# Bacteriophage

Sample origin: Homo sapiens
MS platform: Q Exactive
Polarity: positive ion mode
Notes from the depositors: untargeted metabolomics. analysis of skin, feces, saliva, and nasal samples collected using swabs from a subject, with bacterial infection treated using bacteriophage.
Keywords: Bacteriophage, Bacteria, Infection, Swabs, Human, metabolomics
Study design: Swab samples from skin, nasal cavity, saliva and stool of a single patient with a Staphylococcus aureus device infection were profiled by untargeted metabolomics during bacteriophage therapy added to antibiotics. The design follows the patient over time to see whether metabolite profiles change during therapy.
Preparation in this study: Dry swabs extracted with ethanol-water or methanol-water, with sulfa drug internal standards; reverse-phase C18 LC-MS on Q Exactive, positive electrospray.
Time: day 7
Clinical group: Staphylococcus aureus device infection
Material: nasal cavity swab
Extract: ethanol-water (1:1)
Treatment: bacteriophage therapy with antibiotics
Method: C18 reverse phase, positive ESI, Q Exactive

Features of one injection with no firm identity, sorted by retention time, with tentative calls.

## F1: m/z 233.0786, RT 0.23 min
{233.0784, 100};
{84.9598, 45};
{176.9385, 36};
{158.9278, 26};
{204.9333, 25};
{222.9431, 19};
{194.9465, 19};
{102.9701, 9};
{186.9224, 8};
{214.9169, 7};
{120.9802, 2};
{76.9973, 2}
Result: Likely inorganic or metal-containing ion. Confidence 0.80.

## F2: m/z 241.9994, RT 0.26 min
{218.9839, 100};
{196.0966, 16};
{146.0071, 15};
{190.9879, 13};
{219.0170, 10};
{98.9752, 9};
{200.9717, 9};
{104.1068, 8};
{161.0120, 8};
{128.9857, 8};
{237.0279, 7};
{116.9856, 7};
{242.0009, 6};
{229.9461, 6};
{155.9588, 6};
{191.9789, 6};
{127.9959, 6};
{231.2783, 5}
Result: Likely inorganic or metal-containing ion. Confidence 0.80.

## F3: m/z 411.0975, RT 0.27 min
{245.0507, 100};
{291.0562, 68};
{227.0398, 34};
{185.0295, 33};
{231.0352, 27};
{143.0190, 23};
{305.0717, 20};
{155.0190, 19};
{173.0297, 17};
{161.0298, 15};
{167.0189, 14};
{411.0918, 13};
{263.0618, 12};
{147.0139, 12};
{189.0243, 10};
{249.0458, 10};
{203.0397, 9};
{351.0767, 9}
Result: Precursor loses C6H10O5 to 249.0458, C6H12O6 to 231.0352.

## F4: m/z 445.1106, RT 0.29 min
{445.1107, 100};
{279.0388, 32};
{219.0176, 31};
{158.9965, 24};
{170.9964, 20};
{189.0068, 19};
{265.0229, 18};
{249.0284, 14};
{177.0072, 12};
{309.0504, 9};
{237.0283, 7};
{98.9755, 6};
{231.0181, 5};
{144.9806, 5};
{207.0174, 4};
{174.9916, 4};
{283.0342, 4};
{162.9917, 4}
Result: Likely metal adduct ion. Confidence 0.57.

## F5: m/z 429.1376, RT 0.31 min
{429.1367, 100} = precursor;
{267.0839, 21} = C11H16NaO6+;
{205.0474, 13} = C9H10NaO4+;
{86.9086, 4};
{236.9345, 3};
{185.0420, 2} = C6H10NaO5+;
{266.0757, 2} = C11H15NaO6+•;
{266.9467, 1};
{194.9250, 1}
Result: Likely formula C17H26O11 ([M+Na]+, ion C17H26NaO11+). Confidence 0.78.
Possible structures for C17H26O11 [M+Na]+ (probability): 48% COc1cc(C(O)C(O)CO)cc(OC)c1OC1OC(CO)C(O)C(O)C1O; 52% something else

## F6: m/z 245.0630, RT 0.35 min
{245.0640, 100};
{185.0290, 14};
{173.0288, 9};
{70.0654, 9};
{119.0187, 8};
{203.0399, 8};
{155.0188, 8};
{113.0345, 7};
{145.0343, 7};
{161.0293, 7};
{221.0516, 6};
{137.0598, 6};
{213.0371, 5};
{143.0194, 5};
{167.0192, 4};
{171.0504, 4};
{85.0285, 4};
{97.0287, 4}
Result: Precursor loses CH4O to 213.0371. By mass alone: 113.0345 C4H5N2O2+, 85.0285 C4H5O2+, 70.0654 C4H8N+.

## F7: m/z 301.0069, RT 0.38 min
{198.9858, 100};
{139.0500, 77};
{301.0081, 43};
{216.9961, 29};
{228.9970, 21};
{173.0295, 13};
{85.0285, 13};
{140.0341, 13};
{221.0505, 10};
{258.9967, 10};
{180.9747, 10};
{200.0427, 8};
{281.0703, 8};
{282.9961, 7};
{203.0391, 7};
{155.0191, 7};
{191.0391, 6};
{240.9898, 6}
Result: Precursor loses C2H2O to 258.9967, SO3 to 221.0505. By mass alone: 85.0285 C4H5O2+.

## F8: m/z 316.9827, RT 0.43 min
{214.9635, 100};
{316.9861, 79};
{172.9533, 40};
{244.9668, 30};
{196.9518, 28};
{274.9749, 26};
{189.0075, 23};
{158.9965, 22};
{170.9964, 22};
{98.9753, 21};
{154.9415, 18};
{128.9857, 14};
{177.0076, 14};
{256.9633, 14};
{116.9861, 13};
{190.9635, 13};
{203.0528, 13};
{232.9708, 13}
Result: Likely inorganic or metal-containing ion. Confidence 0.80.

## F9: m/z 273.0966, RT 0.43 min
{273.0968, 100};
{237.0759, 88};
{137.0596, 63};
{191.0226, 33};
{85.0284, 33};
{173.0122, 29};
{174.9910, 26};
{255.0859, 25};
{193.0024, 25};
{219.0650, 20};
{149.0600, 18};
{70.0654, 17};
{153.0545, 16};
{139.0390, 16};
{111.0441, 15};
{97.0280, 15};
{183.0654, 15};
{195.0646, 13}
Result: Reads as calcium adduct ion (CaC6H21N2O7+). Confidence 0.55.

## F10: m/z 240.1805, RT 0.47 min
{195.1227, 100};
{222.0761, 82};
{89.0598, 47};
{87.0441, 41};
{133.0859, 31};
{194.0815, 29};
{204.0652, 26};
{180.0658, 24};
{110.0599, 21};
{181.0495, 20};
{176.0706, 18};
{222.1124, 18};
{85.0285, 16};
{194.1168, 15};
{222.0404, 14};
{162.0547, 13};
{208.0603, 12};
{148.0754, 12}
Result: Tentative composition C10H26NO5+.

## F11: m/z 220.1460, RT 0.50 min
{220.1470, 100} = precursor;
{120.0574, 91} = C5H11ClN+;
{90.0549, 29};
{95.0603, 26};
{80.0264, 26} = C2H7ClN+;
{176.1183, 25};
{85.0650, 10} = C5H9O+;
{123.1169, 10} = C9H15+ (C2H8ClNO lost);
{202.1076, 8};
{184.0978, 6};
{94.0653, 5};
{164.0837, 5} = C7H15ClNO+ (C4H8 lost);
{82.0652, 5} = C5H8N+;
{116.0342, 5};
{202.0504, 5};
{57.0704, 5} = C4H9+;
{124.0758, 4};
{134.0599, 4}
Result: Tentative composition C11H23ClNO+. This spectrum alone may not be enough to confirm it. Confidence 0.69.
Possible structures for C11H22ClNO [M+H]+ (probability): 13% CC1(C)CC(O)CC(C)(C)N1CCCl (in silico); 87% something else

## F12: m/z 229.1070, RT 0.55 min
{167.0702, 100} = C9H11O3+ (C2H6O2 lost);
{229.1066, 40} = precursor;
{137.0596, 12} = C8H9O2+ (C3H8O3 lost);
{185.0000, 9};
{70.0654, 7};
{142.0859, 7};
{193.0859, 7} = C11H13O3+ (2 H2O lost);
{85.0285, 6} = C4H5O2+;
{211.0957, 6} = C11H15O4+ (H2O lost);
{211.0158, 5};
{181.0855, 4} = C10H13O3+ (CH4O2 lost);
{95.0492, 4} = C6H7O+;
{151.0754, 4} = C9H11O2+ (C2H6O3 lost)
Result: Likely formula C11H16O5 ([M+H]+, ion C11H17O5+). This scan alone may not settle the call. Confidence 0.75.

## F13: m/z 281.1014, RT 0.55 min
{281.1015, 100} = precursor;
{251.0907, 30} = C13H15O5+ (CH2O lost);
{181.0496, 17} = C9H9O4+;
{136.0757, 15};
{189.0543, 13} = C11H9O3+ (C3H8O3 lost);
{221.0813, 8} = C12H13O4+ (C2H4O2 lost);
{72.0812, 7};
{219.0544, 7};
{201.0429, 7};
{170.9173, 5};
{269.1687, 5};
{186.9406, 4}
Result: Tentative composition C14H17O6+. This ion alone may not settle the call. Confidence 0.59.

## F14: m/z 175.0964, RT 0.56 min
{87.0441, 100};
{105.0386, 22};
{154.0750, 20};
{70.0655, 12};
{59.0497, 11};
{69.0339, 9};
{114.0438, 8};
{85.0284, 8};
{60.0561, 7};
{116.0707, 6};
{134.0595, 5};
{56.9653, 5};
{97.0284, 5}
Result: By mass alone: 116.0707 C5H10NO2+, 87.0441 C4H7O2+, 85.0284 C4H5O2+, 70.0655 C4H8N+, 69.0339 C4H5O+, 59.0497 C3H7O+.

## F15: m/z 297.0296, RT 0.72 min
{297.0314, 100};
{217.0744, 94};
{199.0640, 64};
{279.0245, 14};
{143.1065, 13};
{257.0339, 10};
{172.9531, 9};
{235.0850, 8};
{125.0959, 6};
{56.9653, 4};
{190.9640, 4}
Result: Unassigned.

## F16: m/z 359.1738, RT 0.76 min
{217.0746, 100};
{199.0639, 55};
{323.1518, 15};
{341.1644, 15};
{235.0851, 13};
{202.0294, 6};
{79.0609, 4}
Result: Precursor loses H2O to 341.1644, 2 H2O to 323.1518.

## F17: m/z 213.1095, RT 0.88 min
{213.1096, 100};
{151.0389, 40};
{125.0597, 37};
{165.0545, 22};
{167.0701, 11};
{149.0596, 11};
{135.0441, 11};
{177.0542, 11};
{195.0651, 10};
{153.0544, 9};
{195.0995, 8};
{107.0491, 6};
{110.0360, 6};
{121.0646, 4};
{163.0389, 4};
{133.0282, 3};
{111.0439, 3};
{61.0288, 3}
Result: Tentative composition C9H18NaO4+. This spectrum alone may not be enough to confirm it.

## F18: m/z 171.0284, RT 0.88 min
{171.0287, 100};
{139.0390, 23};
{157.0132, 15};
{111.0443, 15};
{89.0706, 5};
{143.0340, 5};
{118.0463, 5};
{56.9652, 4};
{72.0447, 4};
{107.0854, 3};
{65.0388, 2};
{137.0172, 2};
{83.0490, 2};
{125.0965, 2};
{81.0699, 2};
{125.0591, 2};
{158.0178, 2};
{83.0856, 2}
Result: Tentative composition C7H7O5+. This spectrum alone may not be enough to confirm it.

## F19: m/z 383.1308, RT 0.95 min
{383.1325, 100} = precursor;
{185.0419, 16} = C6H10NaO5+;
{221.0780, 12} = C10H14NaO4+;
{220.0710, 7} = C10H13NaO4+•;
{325.9042, 7};
{221.9034, 6};
{116.8633, 6};
{244.7693, 6};
{58.0859, 4}
Result: Likely formula C16H24O9 ([M+Na]+, ion C16H24NaO9+). Confidence 0.86.

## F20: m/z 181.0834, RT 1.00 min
{181.0841, 100} = precursor;
{93.0699, 10} = C7H9+ (CH5NaO3 lost);
{121.0647, 10} = C8H9O+ (H5NaO2 lost);
{135.0802, 8};
{163.0752, 7};
{166.0624, 5};
{95.0492, 4} = C6H7O+ (C2H7NaO2 lost);
{99.0440, 4} = C5H7O2+ (C3H7NaO lost);
{91.0542, 4} = C7H7+ (CH7NaO3 lost);
{123.0438, 3};
{149.0597, 3};
{139.0755, 2} = C8H11O2+ (H3NaO lost);
{125.0598, 2} = C7H9O2+ (CH5NaO lost);
{107.0856, 2} = C8H11+ (H3NaO3 lost);
{111.0439, 2} = C6H7O2+ (C2H7NaO lost);
{103.0539, 2} = C8H7+ (H7NaO3 lost);
{153.0907, 2};
{171.0649, 2}
Result: Tentative composition C8H14NaO3+. This spectrum alone may not be enough to confirm it. Confidence 0.72.

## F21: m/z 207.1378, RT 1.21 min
{207.1380, 100} = precursor;
{149.0961, 57} = C10H13O+ (C3H6O lost);
{165.1283, 21} = C11H17O+ (C2H2O lost);
{189.1273, 13} = C13H17O+ (H2O lost);
{107.0856, 10} = C8H11+;
{147.1167, 10} = C11H15+ (C2H4O2 lost);
{123.0806, 9} = C8H11O+ (C5H8O lost);
{121.1013, 9} = C9H13+ (C4H6O2 lost);
{135.0803, 9} = C9H11O+ (C4H8O lost);
{105.0702, 8} = C8H9+;
{95.0493, 8} = C6H7O+;
{109.0648, 8} = C7H9O+ (C6H10O lost);
{161.1326, 8} = C12H17+ (CH2O2 lost);
{147.0802, 7} = C10H11O+ (C3H8O lost);
{161.0598, 7};
{161.0964, 6} = C11H13O+ (C2H6O lost);
{121.0650, 6} = C8H9O+ (C5H10O lost);
{119.0858, 6} = C9H11+ (C4H8O2 lost)
Result: Likely formula C13H18O2 ([M+H]+, ion C13H19O2+). Confidence 0.77.
Possible structures for C13H18O2 [M+H]+ (probability): 7% 4-Oxo-b-ionone, CC(=O)C=CC1=C(C)C(=O)CCC1(C)C; 6% CC1=CCC2(O1)C(C)=CC(=O)CC2(C)C; 5% 3,5,5-trimethyl-4-[(E)-3-oxobut-1-enyl]cyclohex-3-en-1-one, CC(=O)C=CC1=C(C)CC(=O)CC1(C)C; 82% something else

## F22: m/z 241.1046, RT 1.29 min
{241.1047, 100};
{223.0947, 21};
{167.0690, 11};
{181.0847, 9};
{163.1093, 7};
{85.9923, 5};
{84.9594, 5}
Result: Tentative composition C10H18NaO5+. This scan alone may not settle the call.

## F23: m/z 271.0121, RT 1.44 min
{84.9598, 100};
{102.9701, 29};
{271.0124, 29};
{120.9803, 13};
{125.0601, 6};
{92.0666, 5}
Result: Likely inorganic or metal-containing ion. Confidence 0.80.

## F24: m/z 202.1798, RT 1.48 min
{62.0605, 100} = C2H8NO+;
{202.1803, 48} = precursor;
{123.1169, 26} = C9H15+ (C2H9NO2 lost);
{57.0703, 13} = C4H9+;
{85.0647, 11} = C5H9O+;
{146.1173, 9} = C7H16NO2+ (C4H8 lost);
{81.0697, 8} = C6H9+;
{102.0914, 8} = C5H12NO+;
{183.0655, 7};
{197.0126, 7};
{116.1153, 6};
{57.0033, 6}
Result: [M+H]+ of C11H23NO2, probably 4-Hydroxy-1-(2-hydroxyethyl)-2,2,6,6-tetramethylpiperidine, CC1(C)CC(O)CC(C)(C)N1CCO. Confidence 0.85.
Possible structures for C11H23NO2 [M+H]+ (probability): 85% 4-Hydroxy-1-(2-hydroxyethyl)-2,2,6,6-tetramethylpiperidine, CC1(C)CC(O)CC(C)(C)N1CCO; 15% something else

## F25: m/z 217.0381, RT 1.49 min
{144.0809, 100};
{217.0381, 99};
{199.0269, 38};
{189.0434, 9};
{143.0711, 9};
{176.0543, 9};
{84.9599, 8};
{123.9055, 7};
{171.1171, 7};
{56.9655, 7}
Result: Precursor loses H2O to 199.0269.
